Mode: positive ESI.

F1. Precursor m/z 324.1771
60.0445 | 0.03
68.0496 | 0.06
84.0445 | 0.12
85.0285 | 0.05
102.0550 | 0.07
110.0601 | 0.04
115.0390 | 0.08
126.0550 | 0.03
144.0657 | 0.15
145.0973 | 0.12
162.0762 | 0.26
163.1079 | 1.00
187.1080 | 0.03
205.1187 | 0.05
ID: C12H26N3O7+; most likely C12H25N3O7 as [M+H]+. No structure assigned. Retention time: 0.6 min.
Possible structures for C12H25N3O7 [M+H]+ (probability): 0.27 4-O-(6-Amino-6-deoxy-glucopyranosyl)-2-deoxy-streptamine, NCC1OC(OC2C(N)CC(N)C(O)C2O)C(O)C(O)C1O | 0.21 Paromamine, NC1CC(N)C(OC2OC(CO)C(O)C(O)C2N)C(O)C1O | 0.10 Tobramycin, fragment AB or degraded, NC1CC(N)C(OC2OC(CO)C(O)C(N)C2O)C(O)C1O | 0.42 other
Assigned peaks: 68.0496 C4H6N+ | 84.0445 C4H6NO+ | 85.0285 C4H5O2+ | 102.0550 C4H8NO2+ | 115.0390 C5H7O3+ | 144.0657 C6H10NO3+ | 145.0973 C6H13N2O2+ | 162.0762 C6H12NO4+ | 163.1079 C6H15N2O3+ | 205.1187 C8H17N2O4+

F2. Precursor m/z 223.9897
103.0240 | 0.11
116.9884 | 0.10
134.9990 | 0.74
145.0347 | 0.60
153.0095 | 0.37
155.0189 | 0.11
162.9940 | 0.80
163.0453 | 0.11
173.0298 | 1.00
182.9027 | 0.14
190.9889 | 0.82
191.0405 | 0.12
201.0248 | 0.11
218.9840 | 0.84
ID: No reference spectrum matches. No confident formula. Retention time: 0.7 min.

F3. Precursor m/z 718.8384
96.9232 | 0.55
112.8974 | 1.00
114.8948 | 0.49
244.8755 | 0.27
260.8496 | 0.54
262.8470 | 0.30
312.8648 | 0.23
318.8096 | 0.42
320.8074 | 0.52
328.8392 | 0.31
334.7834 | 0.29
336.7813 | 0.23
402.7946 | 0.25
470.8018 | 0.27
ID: Reads as salt cluster ion (C10H10O20Na10K+). A better scan would help confirm this. Retention time: 0.8 min.

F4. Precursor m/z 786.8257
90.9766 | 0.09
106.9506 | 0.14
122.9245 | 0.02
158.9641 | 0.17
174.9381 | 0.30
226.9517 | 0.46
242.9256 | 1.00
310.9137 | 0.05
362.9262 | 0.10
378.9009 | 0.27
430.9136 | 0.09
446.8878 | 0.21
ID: Reads as salt cluster ion (C11H7O18F6Na9K+). Retention time: 0.8 min.

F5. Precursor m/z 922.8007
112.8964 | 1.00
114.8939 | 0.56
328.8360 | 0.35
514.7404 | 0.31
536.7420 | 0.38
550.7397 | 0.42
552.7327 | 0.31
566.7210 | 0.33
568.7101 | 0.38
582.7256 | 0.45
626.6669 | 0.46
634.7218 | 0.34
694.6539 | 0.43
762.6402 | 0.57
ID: Reads as salt cluster ion (C13H9O22F6Na11K+). A better scan would help confirm this. Retention time: 0.8 min.

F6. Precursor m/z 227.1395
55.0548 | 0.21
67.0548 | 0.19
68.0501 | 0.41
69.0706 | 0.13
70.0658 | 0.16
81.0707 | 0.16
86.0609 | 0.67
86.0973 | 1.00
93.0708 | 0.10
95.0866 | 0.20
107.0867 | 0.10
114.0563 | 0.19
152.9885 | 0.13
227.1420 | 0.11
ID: [M+H]+ of C11H18N2O3; a weak lead is cyclo(L-Leu-L-4-Hyp), CC(C)CC1NC(=O)C2CC(O)CN2C1=O or something close to it. Class: Carboxylic acids and derivatives. A better scan would help confirm this. Retention time: 0.9 min.
Possible structures for C11H18N2O3 [M+H]+ (probability): 0.38 cyclo(L-Leu-L-4-Hyp), CC(C)CC1NC(=O)C2CC(O)CN2C1=O | 0.23 CC(C)CC1NC(=O)C2C(O)CCN2C1=O | 0.04 CCC(C)C1NC(=O)C2C(O)CCN2C1=O | 0.03 CCC(C)C1NC(=O)C2CCC(O)N2C1=O | 0.03 CC(C)CC1N=C(O)C2CCC(O)N2C1=O | 0.29 other
Assigned peaks: 55.0548 C4H7+ | 67.0548 C5H7+ | 68.0501 C4H6N+ | 69.0706 C5H9+ | 70.0658 C4H8N+ | 81.0707 C6H9+ | 86.0609 C4H8NO+ | 86.0973 C5H12N+ | 93.0708 C7H9+

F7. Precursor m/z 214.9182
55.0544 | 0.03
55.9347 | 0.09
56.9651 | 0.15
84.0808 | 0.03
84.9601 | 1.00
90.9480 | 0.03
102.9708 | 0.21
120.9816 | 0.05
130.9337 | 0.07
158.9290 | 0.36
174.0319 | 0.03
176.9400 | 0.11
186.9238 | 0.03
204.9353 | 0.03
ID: Likely inorganic or metal-containing ion. Retention time: 0.7 min.

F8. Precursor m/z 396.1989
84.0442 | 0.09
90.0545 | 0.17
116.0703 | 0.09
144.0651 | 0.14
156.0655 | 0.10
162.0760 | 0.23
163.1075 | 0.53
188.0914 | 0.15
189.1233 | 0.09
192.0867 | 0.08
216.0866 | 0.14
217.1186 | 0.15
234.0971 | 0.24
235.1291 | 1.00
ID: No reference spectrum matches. Ranked ion formulas (unconfirmed): C15H30N3O9+ (100% of fragment height). By mass alone: 163.1075 C6H15N2O3+, 156.0655 C7H10NO3+, 144.0651 C6H10NO3+, 116.0703 C5H10NO2+, 90.0545 C3H8NO2+, 84.0442 C4H6NO+. Retention time: 0.7 min.

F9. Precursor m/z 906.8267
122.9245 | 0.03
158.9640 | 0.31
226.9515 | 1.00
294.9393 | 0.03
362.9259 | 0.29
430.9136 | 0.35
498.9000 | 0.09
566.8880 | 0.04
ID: Reads as salt cluster ion (C13H13O26Na14+). Retention time: 0.8 min.

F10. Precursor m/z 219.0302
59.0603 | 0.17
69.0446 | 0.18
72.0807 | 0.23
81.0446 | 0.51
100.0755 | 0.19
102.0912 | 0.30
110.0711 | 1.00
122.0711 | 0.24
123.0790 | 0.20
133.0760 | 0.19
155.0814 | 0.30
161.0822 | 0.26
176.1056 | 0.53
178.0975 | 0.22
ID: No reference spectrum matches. No confident formula. By mass alone: 81.0446 C4H5N2+. Retention time: 0.9 min.

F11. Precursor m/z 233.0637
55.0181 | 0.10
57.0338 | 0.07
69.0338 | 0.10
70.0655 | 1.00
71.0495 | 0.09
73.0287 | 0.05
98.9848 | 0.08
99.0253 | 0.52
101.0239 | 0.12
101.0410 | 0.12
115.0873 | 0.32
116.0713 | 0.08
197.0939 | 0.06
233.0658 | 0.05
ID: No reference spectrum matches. No confident formula. By mass alone: 73.0287 C3H5O2+, 71.0495 C4H7O+, 70.0655 C4H8N+, 69.0338 C4H5O+, 57.0338 C3H5O+, 55.0181 C3H3O+. Possible markers: 70.0655 (proline immonium). Retention time: 0.8 min.

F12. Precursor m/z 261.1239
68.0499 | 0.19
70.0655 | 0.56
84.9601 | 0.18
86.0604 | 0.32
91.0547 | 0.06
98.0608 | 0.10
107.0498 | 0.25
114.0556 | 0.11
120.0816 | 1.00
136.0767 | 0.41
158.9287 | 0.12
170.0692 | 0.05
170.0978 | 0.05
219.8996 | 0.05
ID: C14H17N2O3+; most likely C14H16N2O3 as [M+H]+. No structure assigned. A better scan would help confirm this. Retention time: 0.7 min.
Possible structures for C14H16N2O3 [M+H]+ (probability): 0.17 cyclo(Phe-4-Hyp), O=C1C(Cc2ccccc2)N=C(O)C2CC(O)CN12 | 0.08 cyclo(-L-Phe-D-6-Hyp), O=C1C(Cc2ccccc2)N=C(O)C2(O)CCCN12 | 0.05 cyclo(tyrosyl-prolyl), O=C1NC(Cc2ccc(O)cc2)C(=O)N2CCCC12 | 0.70 other
Assigned peaks: 68.0499 C4H6N+ | 70.0655 C4H8N+ | 86.0604 C4H8NO+ | 91.0547 C7H7+ | 98.0608 C5H8NO+ | 107.0498 C7H7O+ | 114.0556 C5H8NO2+ | 120.0816 C8H10N+

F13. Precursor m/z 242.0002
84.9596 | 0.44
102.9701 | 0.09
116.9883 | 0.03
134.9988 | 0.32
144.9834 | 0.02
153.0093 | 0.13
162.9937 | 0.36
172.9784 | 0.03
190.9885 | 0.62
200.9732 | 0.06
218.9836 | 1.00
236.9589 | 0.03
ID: Tentative composition C13H5ClNO2+. This ion alone may not settle the call. Some main peaks are unassigned, so the spectrum may be mixed. Retention time: 0.7 min.

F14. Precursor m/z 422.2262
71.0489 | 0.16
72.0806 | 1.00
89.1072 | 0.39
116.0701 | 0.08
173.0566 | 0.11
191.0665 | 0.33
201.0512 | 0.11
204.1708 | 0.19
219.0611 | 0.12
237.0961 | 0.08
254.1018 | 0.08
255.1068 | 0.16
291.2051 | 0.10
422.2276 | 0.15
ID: C16H32N5O8+; most likely C16H31N5O8 as [M+H]+. No structure assigned. Retention time: 1.0 min.
Assigned peaks: 71.0489 C4H7O+ | 72.0806 C4H10N+ | 89.1072 C4H13N2+ | 116.0701 C5H10NO2+ | 173.0566 C6H9N2O4+ | 191.0665 C6H11N2O5+ | 201.0512 C7H9N2O5+ | 204.1708 C9H22N3O2+ | 219.0611 C7H11N2O6+ | 237.0961 C9H17O7+ | 255.1068 C9H19O8+ | 422.2276 C16H32N5O8+ precursor

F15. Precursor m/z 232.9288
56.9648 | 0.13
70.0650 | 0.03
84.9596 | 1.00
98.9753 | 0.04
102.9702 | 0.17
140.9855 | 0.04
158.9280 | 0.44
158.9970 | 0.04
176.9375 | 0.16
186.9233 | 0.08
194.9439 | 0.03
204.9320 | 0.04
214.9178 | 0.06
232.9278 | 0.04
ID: Likely inorganic or metal-containing ion. Retention time: 0.7 min.

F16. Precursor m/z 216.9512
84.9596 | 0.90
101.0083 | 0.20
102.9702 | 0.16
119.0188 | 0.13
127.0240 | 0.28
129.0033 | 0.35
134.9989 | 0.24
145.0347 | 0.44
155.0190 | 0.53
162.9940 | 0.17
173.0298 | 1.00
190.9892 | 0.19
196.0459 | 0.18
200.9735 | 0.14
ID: Reads as calcium adduct ion (CaCH5O10+). A better scan would help confirm this. Retention time: 0.7 min.

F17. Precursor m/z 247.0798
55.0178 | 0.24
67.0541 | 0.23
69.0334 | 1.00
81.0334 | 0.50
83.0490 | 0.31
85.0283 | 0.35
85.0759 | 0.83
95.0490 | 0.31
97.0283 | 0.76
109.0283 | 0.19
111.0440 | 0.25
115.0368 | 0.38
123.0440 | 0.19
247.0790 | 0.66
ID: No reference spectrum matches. No confident formula. Mass differences fit C5H8O4 to 115.0368. By mass alone: 123.0440 C7H7O2+, 111.0440 C6H7O2+, 109.0283 C6H5O2+, 97.0283 C5H5O2+, 95.0490 C6H7O+, 85.0759 C4H9N2+, 85.0283 C4H5O2+, 83.0490 C5H7O+, 81.0334 C5H5O+, 69.0334 C4H5O+, 67.0541 C5H7+, 55.0178 C3H3O+. Retention time: 0.9 min.

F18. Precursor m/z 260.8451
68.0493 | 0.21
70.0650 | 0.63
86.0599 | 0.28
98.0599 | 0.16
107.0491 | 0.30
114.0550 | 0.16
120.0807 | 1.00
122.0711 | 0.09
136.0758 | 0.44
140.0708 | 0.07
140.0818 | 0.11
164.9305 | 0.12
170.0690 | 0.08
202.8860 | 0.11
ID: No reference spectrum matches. No confident formula. Retention time: 0.8 min.

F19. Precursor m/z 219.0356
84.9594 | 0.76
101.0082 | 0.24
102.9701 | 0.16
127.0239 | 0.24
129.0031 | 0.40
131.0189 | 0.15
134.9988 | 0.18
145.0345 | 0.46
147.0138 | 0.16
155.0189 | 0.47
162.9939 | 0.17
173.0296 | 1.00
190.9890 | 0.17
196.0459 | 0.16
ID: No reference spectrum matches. No confident formula. Mass differences fit CH2O2 to 173.0296, CH2O2 + H2O to 155.0189, C2H2O3 to 145.0345. Retention time: 0.7 min.

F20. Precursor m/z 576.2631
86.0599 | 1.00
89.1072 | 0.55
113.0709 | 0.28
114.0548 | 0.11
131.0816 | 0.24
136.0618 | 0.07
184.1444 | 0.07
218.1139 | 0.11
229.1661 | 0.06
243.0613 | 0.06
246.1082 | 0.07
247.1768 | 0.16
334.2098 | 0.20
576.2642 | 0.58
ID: C22H38N7O11+; most likely C22H37N7O11 as [M+H]+. No structure assigned. Retention time: 0.9 min.
Assigned peaks: 86.0599 C4H8NO+ | 89.1072 C4H13N2+ | 113.0709 C5H9N2O+ | 114.0548 C5H8NO2+ | 131.0816 C5H11N2O2+ | 136.0618 C5H6N5+ | 184.1444 C9H18N3O+ | 229.1661 C10H21N4O2+ | 246.1082 C9H16N3O5+ | 247.1768 C10H23N4O3+ | 576.2642 C22H38N7O11+ precursor

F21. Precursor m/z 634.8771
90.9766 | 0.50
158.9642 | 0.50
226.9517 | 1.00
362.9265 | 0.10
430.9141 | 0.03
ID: Likely inorganic or metal-containing ion. Retention time: 0.7 min.

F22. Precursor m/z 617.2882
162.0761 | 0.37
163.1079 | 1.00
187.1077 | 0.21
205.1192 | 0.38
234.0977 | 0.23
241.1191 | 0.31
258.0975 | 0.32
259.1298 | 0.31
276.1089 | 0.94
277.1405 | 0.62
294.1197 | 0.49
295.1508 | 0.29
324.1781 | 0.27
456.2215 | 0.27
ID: C23H45N4O15+; most likely C23H44N4O15 as [M+H]+. No structure assigned. Retention time: 0.7 min.
Possible structures for C23H44N4O15 [M+H]+ (probability): 0.18 6'''-Hydroxyparmomomycin, NC1CC(N)C(OC2OC(CO)C(O)C(O)C2N)C(OC2OC(CO)C(OC3OC(CO)C(O)C(O)C3N)C2O)C1O | 0.82 other
Assigned peaks: 162.0761 C6H12NO4+ | 163.1079 C6H15N2O3+ | 187.1077 C8H15N2O3+ | 205.1192 C8H17N2O4+ | 234.0977 C9H16NO6+ | 241.1191 C11H17N2O4+ | 258.0975 C11H16NO6+ | 259.1298 C11H19N2O5+ | 276.1089 C11H18NO7+ | 277.1405 C11H21N2O6+ | 294.1197 C14H18N2O5+• | 295.1508 C11H23N2O7+ | 456.2215 C22H34NO9+

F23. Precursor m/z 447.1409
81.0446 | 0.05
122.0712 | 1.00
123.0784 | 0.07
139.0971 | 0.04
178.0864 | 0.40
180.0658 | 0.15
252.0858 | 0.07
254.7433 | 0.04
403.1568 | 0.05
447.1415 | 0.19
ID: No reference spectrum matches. No confident formula. By mass alone: 122.0712 C6H8N3+, 81.0446 C4H5N2+. Retention time: 0.9 min.

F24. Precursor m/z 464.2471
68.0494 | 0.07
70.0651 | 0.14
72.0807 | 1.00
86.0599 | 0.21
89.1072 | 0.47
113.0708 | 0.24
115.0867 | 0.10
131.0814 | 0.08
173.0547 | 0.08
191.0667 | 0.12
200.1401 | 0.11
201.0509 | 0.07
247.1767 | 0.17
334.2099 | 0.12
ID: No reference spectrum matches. No confident formula. By mass alone: 131.0814 C5H11N2O2+, 115.0867 C5H11N2O+, 113.0708 C5H9N2O+, 89.1072 C4H13N2+, 86.0599 C4H8NO+, 72.0807 C4H10N+, 70.0651 C4H8N+, 68.0494 C4H6N+. Retention time: 1.0 min.

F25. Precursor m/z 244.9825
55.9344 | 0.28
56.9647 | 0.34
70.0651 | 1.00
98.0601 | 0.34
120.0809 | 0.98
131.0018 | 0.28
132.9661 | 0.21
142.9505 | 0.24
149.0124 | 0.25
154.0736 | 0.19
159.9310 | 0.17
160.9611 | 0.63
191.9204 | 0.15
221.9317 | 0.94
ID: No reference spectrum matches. No confident formula. Retention time: 0.7 min.

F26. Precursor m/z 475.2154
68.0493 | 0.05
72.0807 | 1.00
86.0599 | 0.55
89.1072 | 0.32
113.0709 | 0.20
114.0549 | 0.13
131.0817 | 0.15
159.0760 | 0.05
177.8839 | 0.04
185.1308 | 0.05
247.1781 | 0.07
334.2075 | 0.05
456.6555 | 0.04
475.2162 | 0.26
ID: Tentative composition C18H31N6O9+. Retention time: 1.0 min.
Assigned peaks: 68.0493 C4H6N+ | 72.0807 C4H10N+ | 86.0599 C4H8NO+ | 89.1072 C4H13N2+ | 113.0709 C5H9N2O+ | 114.0549 C5H8NO2+ | 131.0817 C5H11N2O2+ | 159.0760 C6H11N2O3+ | 334.2075 C13H28N5O5+ | 475.2162 C18H31N6O9+ precursor

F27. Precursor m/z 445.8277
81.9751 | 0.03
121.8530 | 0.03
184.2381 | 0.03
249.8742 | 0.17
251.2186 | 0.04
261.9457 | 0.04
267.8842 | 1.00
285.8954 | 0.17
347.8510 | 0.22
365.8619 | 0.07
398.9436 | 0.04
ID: Likely inorganic or metal-containing ion. Retention time: 1.0 min.

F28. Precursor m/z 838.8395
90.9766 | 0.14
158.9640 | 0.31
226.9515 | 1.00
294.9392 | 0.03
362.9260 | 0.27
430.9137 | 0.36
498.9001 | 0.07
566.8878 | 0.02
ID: Reads as salt cluster ion (C12H12O24Na13+). A better scan would help confirm this. Retention time: 0.8 min.

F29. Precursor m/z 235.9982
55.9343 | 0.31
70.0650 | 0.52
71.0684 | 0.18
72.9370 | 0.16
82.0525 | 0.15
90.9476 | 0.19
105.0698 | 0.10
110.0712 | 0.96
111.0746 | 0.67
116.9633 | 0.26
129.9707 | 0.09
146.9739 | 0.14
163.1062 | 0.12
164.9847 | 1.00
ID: Reads as iron adduct ion (FeC6H12O6+). Retention time: 0.9 min.

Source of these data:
Species: Burkholderia
MS platform: Orbitrap ID-X
Run details: extract: butanol; method: Orbitrap ID-X LC-MS/MS; medium: M9
Data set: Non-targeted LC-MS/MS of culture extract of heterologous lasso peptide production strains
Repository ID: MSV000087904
